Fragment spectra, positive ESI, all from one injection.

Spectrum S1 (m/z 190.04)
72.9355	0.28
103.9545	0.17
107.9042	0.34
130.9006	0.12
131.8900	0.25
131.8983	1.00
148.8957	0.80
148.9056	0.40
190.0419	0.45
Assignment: Reads as inorganic or metal-containing ion. It comes off at 11.5 min.

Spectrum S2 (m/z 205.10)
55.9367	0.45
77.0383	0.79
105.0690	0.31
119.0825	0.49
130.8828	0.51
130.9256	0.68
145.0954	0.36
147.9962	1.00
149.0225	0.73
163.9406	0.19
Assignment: Reads as inorganic or metal-containing ion. This scan alone may not settle the call. It comes off at 11.5 min.

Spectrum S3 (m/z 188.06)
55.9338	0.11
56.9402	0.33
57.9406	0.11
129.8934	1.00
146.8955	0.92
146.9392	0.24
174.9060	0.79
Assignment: Reads as inorganic or metal-containing ion. It comes off at 11.5 min.

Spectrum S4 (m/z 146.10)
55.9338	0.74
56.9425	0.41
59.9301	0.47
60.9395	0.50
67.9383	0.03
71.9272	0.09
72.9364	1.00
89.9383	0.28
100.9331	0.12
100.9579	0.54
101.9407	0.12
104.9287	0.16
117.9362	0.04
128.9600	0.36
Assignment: Reads as inorganic or metal-containing ion. It comes off at 11.5 min.

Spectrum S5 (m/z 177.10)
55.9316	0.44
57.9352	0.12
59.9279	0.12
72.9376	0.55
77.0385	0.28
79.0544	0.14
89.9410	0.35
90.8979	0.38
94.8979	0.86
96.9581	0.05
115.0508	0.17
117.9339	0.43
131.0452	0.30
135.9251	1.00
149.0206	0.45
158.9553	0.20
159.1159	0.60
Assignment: Reads as inorganic or metal-containing ion. This scan alone may not settle the call. It comes off at 11.5 min.

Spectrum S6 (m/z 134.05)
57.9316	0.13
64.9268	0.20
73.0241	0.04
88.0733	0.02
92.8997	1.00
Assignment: Reads as inorganic or metal-containing ion. It comes off at 11.5 min.

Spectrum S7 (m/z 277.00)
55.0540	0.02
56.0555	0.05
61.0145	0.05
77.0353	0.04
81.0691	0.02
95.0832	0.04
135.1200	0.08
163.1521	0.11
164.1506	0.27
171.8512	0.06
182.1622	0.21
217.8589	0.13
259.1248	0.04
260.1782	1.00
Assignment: Reads as inorganic or metal-containing ion. This scan alone may not settle the call. It comes off at 11.5 min.

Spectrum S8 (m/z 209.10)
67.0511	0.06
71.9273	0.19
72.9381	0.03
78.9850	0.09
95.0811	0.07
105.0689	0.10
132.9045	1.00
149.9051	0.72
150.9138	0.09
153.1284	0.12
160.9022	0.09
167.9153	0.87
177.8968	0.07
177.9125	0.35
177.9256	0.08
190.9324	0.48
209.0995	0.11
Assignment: Reads as inorganic or metal-containing ion. It comes off at 11.5 min.

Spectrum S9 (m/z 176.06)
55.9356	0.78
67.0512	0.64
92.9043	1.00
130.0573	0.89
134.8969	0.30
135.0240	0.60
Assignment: Reads as inorganic or metal-containing ion. This scan alone may not settle the call. The spectrum may be mixed. It comes off at 11.5 min.

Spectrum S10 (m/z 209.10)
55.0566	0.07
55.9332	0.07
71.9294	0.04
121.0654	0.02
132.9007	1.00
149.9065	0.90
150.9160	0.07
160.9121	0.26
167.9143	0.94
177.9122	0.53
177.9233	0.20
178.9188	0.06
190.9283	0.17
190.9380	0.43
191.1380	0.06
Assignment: Reads as inorganic or metal-containing ion. It comes off at 11.5 min.

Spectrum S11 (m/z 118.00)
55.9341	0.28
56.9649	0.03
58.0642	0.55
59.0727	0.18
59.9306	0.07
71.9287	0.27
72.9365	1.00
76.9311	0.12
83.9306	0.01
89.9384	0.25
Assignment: Reads as inorganic or metal-containing ion. It comes off at 11.5 min.

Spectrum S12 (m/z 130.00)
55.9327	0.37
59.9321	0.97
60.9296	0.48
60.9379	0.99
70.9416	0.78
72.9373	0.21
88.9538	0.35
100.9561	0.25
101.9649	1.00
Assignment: Reads as inorganic or metal-containing ion. It comes off at 11.5 min.

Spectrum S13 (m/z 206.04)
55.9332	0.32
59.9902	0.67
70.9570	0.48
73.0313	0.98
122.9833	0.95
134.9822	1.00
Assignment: Reads as inorganic or metal-containing ion. This scan alone may not settle the call. It comes off at 11.5 min.

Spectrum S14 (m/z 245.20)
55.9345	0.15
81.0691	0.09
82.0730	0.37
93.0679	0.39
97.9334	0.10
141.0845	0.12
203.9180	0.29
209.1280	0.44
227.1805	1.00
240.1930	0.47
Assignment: Reads as inorganic or metal-containing ion. This scan alone may not settle the call. It comes off at 11.5 min.

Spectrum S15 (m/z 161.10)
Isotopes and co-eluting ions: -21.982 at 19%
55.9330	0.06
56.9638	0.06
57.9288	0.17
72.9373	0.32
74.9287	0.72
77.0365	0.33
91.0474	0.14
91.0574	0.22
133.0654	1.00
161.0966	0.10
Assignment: Reads as inorganic or metal-containing ion. This scan alone may not settle the call. It comes off at 11.5 min.

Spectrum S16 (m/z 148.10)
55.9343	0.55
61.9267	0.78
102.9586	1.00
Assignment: Reads as inorganic or metal-containing ion. This scan alone may not settle the call. It comes off at 11.5 min.

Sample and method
Organism: Mus musculus
MS platform: ABI Sciex 5600 TripleTOF
Study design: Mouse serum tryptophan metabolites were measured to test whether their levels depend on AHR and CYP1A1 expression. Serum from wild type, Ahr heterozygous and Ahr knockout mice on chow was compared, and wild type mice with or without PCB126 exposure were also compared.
Sample metadata: genotype: wild type; material: serum; treatment: untreated control; chromatography: Reversed phase; ACQUITY UPLC BEH C18 (100 x 2.1mm,1.7um)
Data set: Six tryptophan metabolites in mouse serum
